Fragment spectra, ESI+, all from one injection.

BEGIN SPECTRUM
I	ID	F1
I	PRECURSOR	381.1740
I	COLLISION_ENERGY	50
87.9399 ... 3.4
123.0874 ... 3.8
150.0492 ... 3.9
151.0837 ... 5.2 <C6H12N2NaO+>
154.0474 ... 5.5 <C5H9NNaO3+>
211.0690 ... 5.5 <C7H12N2NaO4+ loss of C8H14N2O2>
211.1050 ... 5.9 <C8H16N2NaO3+ loss of C7H10N2O3>
268.1629 ... 14.9 <C11H23N3NaO3+ loss of C4H3NO3>
324.1534 ... 18.2 <C13H23N3NaO5+ loss of C2H3NO>
381.1745 ... 100.0 <precursor>
END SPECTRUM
Ion formula probably C15H26N4NaO6+. This ion alone may not settle the call. Estimated probability 0.70. RT = 9.2 min

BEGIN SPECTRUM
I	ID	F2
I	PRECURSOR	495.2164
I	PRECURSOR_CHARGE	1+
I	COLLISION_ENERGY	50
70.0652 ... 17.0 <C4H8N+>
110.0712 ... 19.6 <C5H8N3+>
119.0374 ... 10.7 <C7H5NO+•>
283.1012 ... 16.9 <C9H16N4NaO5+>
380.1537 ... 26.9 <C14H23N5NaO6+ loss of C5H9NO2>
424.1806 ... 93.2 <C16H27N5NaO7+ loss of C3H5NO>
451.1935 ... 12.3
495.2193 ... 100.0 <precursor>
END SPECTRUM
C19H32N6NaO8+; most likely C19H32N6O8 as [M+Na]+. No structure assigned. Class: Polypeptides. This ion alone may not settle the call. Estimated probability 0.76. RT = 9.2 min

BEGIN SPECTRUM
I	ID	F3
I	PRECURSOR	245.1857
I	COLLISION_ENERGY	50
69.0698 ... 10.7 <C5H9+ loss of C7H16N2O3>
70.0651 ... 16.5 <C4H8N+ loss of C8H17NO3>
86.0963 ... 100.0 <C5H12N+ loss of C7H13NO3>
98.0965 ... 3.4
155.0818 ... 4.0
END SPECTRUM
[M+H]+ of C12H24N2O3; a weak lead is H-Leu-Ile-OH, CCC(C)C(NC(=O)C(N)CC(C)C)C(=O)O or something close to it. Class: Carboxylic acids and derivatives. Estimated probability 0.58. RT = 9.2 min

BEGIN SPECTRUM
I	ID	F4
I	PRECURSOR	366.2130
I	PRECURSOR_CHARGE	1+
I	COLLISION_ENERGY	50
56.0494 ... 9.9 <C3H6N+>
70.0650 ... 100.0 <C4H8N+>
72.0807 ... 13.5 <C4H10N+>
74.0235 ... 14.8 <C2H4NO2+>
74.0599 ... 7.0 <C3H8NO+>
75.0260 ... 5.1
86.0963 ... 11.8 <C5H12N+>
95.0602 ... 6.1 <C5H7N2+>
101.0708 ... 5.3 <C4H9N2O+>
110.0712 ... 90.6 <C5H8N3+>
128.1071 ... 3.4
149.0266 ... 3.7
156.0766 ... 79.7 <C6H10N3O2+>
166.0526 ... 15.2 <C11H6N2+•>
173.1283 ... 15.7 <C8H17N2O2+ loss of C9H11N3O2>
183.1491 ... 12.3 <C10H19N2O+ loss of C7H9N3O3>
269.1611 ... 4.7 <C12H21N4O3+ loss of C5H7NO>
END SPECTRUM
[M+H]+ of C17H27N5O4; a weak lead is CCC(C)C(NC(=O)C1CCCN1)C(=O)NC(Cc1cnc[nH]1)C(=O)O or something close to it. Estimated probability 0.51. RT = 9.2 min.
Ranked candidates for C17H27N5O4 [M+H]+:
- CCC(C)C(NC(=O)C1CCCN1)C(=O)NC(Cc1cnc[nH]1)C(=O)O, p=0.18
- CC(C)CC(NC(=O)C1CCCN1)C(=O)NC(Cc1cnc[nH]1)C(=O)O, p=0.08
- something else, p=0.74

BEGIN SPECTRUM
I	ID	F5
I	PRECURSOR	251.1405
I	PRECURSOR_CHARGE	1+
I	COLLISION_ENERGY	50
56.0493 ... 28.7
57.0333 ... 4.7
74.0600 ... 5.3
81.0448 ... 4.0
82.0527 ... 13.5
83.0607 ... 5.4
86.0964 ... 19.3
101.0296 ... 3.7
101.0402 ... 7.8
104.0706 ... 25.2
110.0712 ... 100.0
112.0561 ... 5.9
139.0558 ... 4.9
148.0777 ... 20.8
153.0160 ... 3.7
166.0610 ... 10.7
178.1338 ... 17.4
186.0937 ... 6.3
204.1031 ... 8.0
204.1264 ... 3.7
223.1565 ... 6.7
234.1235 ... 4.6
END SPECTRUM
By mass alone: 104.0706 C4H10NO2+, 86.0964 C5H12N+, 83.0607 C4H7N2+, 74.0600 C3H8NO+, 56.0493 C3H6N+. No formula scored well. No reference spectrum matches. RT = 9.2 min

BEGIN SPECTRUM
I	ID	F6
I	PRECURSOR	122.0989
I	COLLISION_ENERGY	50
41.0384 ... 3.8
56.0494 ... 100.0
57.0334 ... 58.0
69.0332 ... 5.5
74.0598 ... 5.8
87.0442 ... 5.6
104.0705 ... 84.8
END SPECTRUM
No formula scored well. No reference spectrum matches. The spectrum may be mixed. RT = 9.2 min

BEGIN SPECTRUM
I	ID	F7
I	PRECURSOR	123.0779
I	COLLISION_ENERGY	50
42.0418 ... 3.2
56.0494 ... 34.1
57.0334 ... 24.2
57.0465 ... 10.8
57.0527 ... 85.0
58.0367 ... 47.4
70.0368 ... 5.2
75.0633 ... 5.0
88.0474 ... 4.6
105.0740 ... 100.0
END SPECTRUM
By mass alone: 57.0334 C3H5O+, 56.0494 C3H6N+. No formula scored well. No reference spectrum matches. The spectrum may be mixed. RT = 9.2 min

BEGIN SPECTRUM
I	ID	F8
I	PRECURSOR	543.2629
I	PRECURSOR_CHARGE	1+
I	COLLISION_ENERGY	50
70.0652 ... 79.3 <C4H8N+>
112.9847 ... 26.3 <C2H2NaO4+>
127.0866 ... 23.3 <C6H11N2O+>
246.2049 ... 22.2
283.1263 ... 100.0 <C11H20N2NaO5+>
512.7013 ... 23.7
END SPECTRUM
Likely Leu-Glu, CC(C)CC(N)C(=O)NC(CCC(=O)O)C(=O)O or a close isomer (C11H20N2O5, [2M+Na]+). Class: Carboxylic acids and derivatives. This ion alone may not settle the call. Estimated probability 0.81. RT = 9.2 min

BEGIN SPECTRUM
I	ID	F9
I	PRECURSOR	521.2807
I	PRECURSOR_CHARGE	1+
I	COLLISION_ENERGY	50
70.0650 ... 100.0 <C4H8N+>
83.9046 ... 64.2
86.0964 ... 86.6 <C5H12N+>
110.9320 ... 54.7
120.0802 ... 60.8 <C8H10N+>
266.1607 ... 55.7
437.9124 ... 65.8
END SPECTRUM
Likely Leu-Glu, CC(C)CC(N)C(=O)NC(CCC(=O)O)C(=O)O or a close isomer (C11H20N2O5, [2M+H]+). This ion alone may not settle the call. Estimated probability 0.72. RT = 9.2 min

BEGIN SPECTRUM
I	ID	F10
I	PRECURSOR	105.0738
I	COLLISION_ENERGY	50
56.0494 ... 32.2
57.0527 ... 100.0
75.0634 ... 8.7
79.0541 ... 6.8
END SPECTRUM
Ion formula C4H10NO2+; adduct and structure open. The selected precursor is its M+1 isotope peak. RT = 9.2 min

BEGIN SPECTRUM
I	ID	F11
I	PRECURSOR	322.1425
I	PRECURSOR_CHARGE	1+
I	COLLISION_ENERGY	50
56.0496 ... 48.8 <C3H6N+>
67.9399 ... 30.2
72.0808 ... 94.0 <C4H10N+>
74.0234 ... 61.8 <C2H4NO2+>
75.0263 ... 53.9 <C3H7S+>
129.1024 ... 73.6 <C6H13N2O+ loss of C6H11NO4S>
205.1520 ... 31.0
266.1122 ... 100.0
END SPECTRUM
C12H24N3O5S+; most likely C12H23N3O5S as [M+H]+. No structure assigned. Class: Polypeptides. This scan alone may not settle the call. Estimated probability 0.92. RT = 9.2 min.
Ranked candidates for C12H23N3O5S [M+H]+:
- CC(C)C(NC(=O)CN)C(=O)NC(CCS(C)=O)C(=O)O (in silico), p=0.10
- CC(C)C(N)C(=O)NCC(=O)NC(CCS(C)=O)C(=O)O (in silico), p=0.03
- something else, p=0.87

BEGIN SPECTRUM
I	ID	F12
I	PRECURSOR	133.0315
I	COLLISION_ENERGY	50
41.0385 ... 7.3 <C3H5+ loss of C2H4O2S>
44.0498 ... 5.7
44.9792 ... 33.1 <CHS+ loss of C4H8O2>
46.9953 ... 6.1 <CH3S+ loss of C4H6O2>
53.0384 ... 7.0 <C4H5+ loss of CH4O2S>
53.0839 ... 5.8
57.0336 ... 10.4 <C3H5O+ loss of C2H4OS>
58.9950 ... 16.6 <C2H3S+ loss of C3H6O2>
61.0105 ... 90.1 <C2H5S+ loss of C3H4O2>
69.0527 ... 26.0
75.0264 ... 9.3 <C3H7S+ loss of C2H2O2>
85.0105 ... 11.0 <C4H5S+ loss of CH4O2>
85.0284 ... 10.6 <C4H5O2+ loss of CH4S>
86.0601 ... 21.0
86.0965 ... 8.5
87.0262 ... 100.0 <C4H7S+ loss of CH2O2>
87.0571 ... 12.2
87.0632 ... 69.0
87.0996 ... 56.8
105.0000 ... 7.5 <C3H5O2S+ loss of C2H4>
133.0319 ... 39.7 <precursor>
END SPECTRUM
Ion formula probably C5H9O2S+. Estimated probability 0.76. The spectrum may be mixed. RT = 9.2 min

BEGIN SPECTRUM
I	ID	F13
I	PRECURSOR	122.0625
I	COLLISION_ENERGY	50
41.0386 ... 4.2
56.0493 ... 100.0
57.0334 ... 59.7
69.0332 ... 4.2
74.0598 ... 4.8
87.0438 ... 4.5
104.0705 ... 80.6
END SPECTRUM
No formula scored well. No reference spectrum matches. The spectrum may be mixed. RT = 9.2 min

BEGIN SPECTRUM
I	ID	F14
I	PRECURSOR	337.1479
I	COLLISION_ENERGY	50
152.1761 ... 7.6
169.0581 ... 17.3 <C5H10N2NaO3+ loss of C8H12N2O2>
266.1107 ... 100.0 <C10H17N3NaO4+ loss of C3H5NO>
271.7936 ... 7.0
337.1484 ... 52.8 <precursor>
END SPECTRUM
Ion formula probably C13H22N4NaO5+. Estimated probability 0.76. RT = 9.2 min.
Ranked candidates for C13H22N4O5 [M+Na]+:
- CNCC(=O)N1CCCC1C(=O)NC(CC(N)=O)C(=O)OC (in silico), p=0.07
- COC(=O)CNC(=O)CNC(=O)C1CCCN1C(=O)C(C)N (in silico), p=0.03
- something else, p=0.90

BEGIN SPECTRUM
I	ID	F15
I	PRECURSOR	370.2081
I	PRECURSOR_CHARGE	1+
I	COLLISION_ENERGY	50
56.0494 ... 7.0 <C3H6N+>
69.0338 ... 5.4 <C4H5O+>
70.0648 ... 6.7 <C4H8N+>
84.0809 ... 6.0 <C5H10N+>
86.0962 ... 5.0 <C5H12N+>
93.0442 ... 5.0 <C5H5N2+>
95.0605 ... 10.7 <C5H7N2+>
110.0712 ... 100.0 <C5H8N3+>
122.0716 ... 18.9 <C6H8N3+>
138.0663 ... 4.9 <C6H8N3O+>
147.9877 ... 4.8
156.0768 ... 7.4 <C6H10N3O2+>
159.1137 ... 5.1
166.0611 ... 8.1 <C7H8N3O2+>
167.0927 ... 18.2 <C7H11N4O+>
190.0363 ... 4.4 <C7H4N5O2+ loss of C9H24O3>
195.0875 ... 14.0 <C8H11N4O2+ loss of C8H17NO3>
222.0879 ... 8.2 <C10H12N3O3+ loss of C6H16N2O2>
239.1142 ... 17.6 <C10H15N4O3+ loss of C6H13NO2>
251.9662 ... 4.7
269.1604 ... 10.3 <C12H21N4O3+ loss of C4H7NO2>
END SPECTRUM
[M+H]+ of C16H27N5O5; a weak lead is CCC(C)C(NC(=O)C(Cc1cnc[nH]1)NC(=O)C(N)C(C)O)C(=O)O or something close to it. Class: Polypeptides. Estimated probability 0.51. RT = 9.2 min

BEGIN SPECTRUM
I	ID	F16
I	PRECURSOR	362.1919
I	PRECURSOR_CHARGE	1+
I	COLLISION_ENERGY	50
56.0494 ... 39.9 <C3H6N+>
58.0652 ... 10.1 <C3H8N+>
69.0696 ... 5.7 <C5H9+>
74.0599 ... 100.0 <C3H8NO+>
84.0443 ... 73.5 <C4H6NO+>
84.0804 ... 3.7
85.0282 ... 6.0 <C4H5O2+>
86.0963 ... 71.9 <C5H12N+>
101.0707 ... 21.5 <C4H9N2O+>
102.0548 ... 35.8 <C4H8NO2+>
112.0390 ... 3.9
112.0756 ... 15.5 <C6H10NO+>
119.0806 ... 3.6
124.0755 ... 5.8 <C7H10NO+>
129.0660 ... 6.2 <C5H9N2O2+>
132.1020 ... 13.2 <C6H14NO2+>
140.0706 ... 56.6 <C7H10NO2+>
141.0659 ... 6.1 <C6H9N2O2+>
158.0814 ... 7.8 <C7H12NO3+>
159.0766 ... 5.7 <C6H11N2O3+>
168.0653 ... 14.9 <C8H10NO3+ loss of C7H18N2O4>
170.0451 ... 4.8 <C7H8NO4+ loss of C8H20N2O3>
185.0922 ... 15.9 <C8H13N2O3+ loss of C7H15NO4>
187.1445 ... 10.4 <C9H19N2O2+ loss of C6H9NO5>
197.1272 ... 17.0
203.1025 ... 74.4 <C8H15N2O4+ loss of C7H13NO3>
231.0973 ... 12.5 <C9H15N2O5+ loss of C6H13NO2>
243.1323 ... 12.8
END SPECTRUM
[M+H]+ of C15H27N3O7; a weak lead is Thr-Glu-Ile, CCC(C)C(NC(=O)C(CCC(=O)O)NC(=O)C(N)C(C)O)C(=O)O or something close to it. Estimated probability 0.51. RT = 9.2 min.
Ranked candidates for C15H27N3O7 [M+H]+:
- Thr-Glu-Ile, CCC(C)C(NC(=O)C(CCC(=O)O)NC(=O)C(N)C(C)O)C(=O)O, p=0.17
- Thr-Ile-Glu, CCC(C)C(NC(=O)C(N)C(C)O)C(=O)NC(CCC(=O)O)C(=O)O, p=0.03
- something else, p=0.80

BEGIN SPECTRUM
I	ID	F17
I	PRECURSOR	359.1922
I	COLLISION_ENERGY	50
70.0649 ... 5.8 <C4H8N+>
72.0807 ... 16.0 <C4H10N+>
84.0806 ... 100.0 <C5H10N+>
86.0599 ... 12.5 <C4H8NO+>
86.0963 ... 7.2 <C5H12N+>
101.1073 ... 4.6 <C5H13N2+>
129.1021 ... 58.9 <C6H13N2O+>
183.1487 ... 5.3 <C10H19N2O+ loss of C5H8N2O5>
189.0876 ... 7.4 <C7H13N2O4+ loss of C8H14N2O2>
END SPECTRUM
C15H27N4O6+; most likely C15H26N4O6 as [M+H]+. No structure assigned. Estimated probability 0.71. The spectrum may be mixed. RT = 9.2 min

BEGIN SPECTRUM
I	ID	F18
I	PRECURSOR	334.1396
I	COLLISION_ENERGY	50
70.0650 ... 100.0 <C4H8N+>
146.0598 ... 57.8 <C9H8NO+ loss of C7H12N2O4>
158.0603 ... 7.6 <C10H8NO+ loss of C6H12N2O4>
237.0869 ... 11.3 <C11H13N2O4+ loss of C5H7NO>
END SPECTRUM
C16H20N3O5+; most likely C16H19N3O5 as [M+H]+. No structure assigned. Estimated probability 0.87. RT = 9.2 min.
Ranked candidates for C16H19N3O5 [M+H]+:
- O=C(O)C(CC1(O)C(=O)Nc2ccccc21)NC(=O)C1CCCN1 (in silico), p=0.16
- something else, p=0.84

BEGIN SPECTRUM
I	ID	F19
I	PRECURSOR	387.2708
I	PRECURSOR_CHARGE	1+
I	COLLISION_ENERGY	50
55.0542 ... 6.0 <C4H7+>
60.0555 ... 19.5
70.0650 ... 54.2 <C4H8N+>
72.0807 ... 78.6 <C4H10N+>
86.0963 ... 100.0 <C5H12N+>
112.0870 ... 7.6 <C5H10N3+>
115.0867 ... 8.3 <C5H11N2O+>
116.0705 ... 19.9 <C5H10NO2+>
130.0972 ... 8.8 <C5H12N3O+>
142.0977 ... 7.7 <C6H12N3O+>
158.0925 ... 15.6 <C6H12N3O2+>
175.1189 ... 53.7 <C6H15N4O2+>
185.1649 ... 25.3 <C10H21N2O+>
213.1598 ... 6.9 <C11H21N2O2+ loss of C6H14N4O2>
257.1608 ... 9.2 <C11H21N4O3+ loss of C6H14N2O>
271.1743 ... 4.7
288.2027 ... 8.3 <C12H26N5O3+ loss of C5H9NO>
352.2322 ... 5.0
370.2458 ... 3.3
387.2714 ... 40.2 <precursor>
END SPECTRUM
[M+H]+ of C17H34N6O4; a weak lead is VIR, CCC(C)C(NC(=O)C(N)C(C)C)C(=O)NC(CCCN=C(N)N)C(=O)O or something close to it. Estimated probability 0.52. RT = 9.3 min.
Ranked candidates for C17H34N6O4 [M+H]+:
- VIR, CCC(C)C(NC(=O)C(N)C(C)C)C(=O)NC(CCCN=C(N)N)C(=O)O, p=0.18
- valylleucylarginine, CC(C)CC(NC(=O)C(N)C(C)C)C(=O)NC(CCCN=C(N)N)C(=O)O, p=0.10
- something else, p=0.72

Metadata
Acquired on: Thermo Orbitrap Exploris 240
Run type: pooled QC
Sample: material: Bacterial cells
Study: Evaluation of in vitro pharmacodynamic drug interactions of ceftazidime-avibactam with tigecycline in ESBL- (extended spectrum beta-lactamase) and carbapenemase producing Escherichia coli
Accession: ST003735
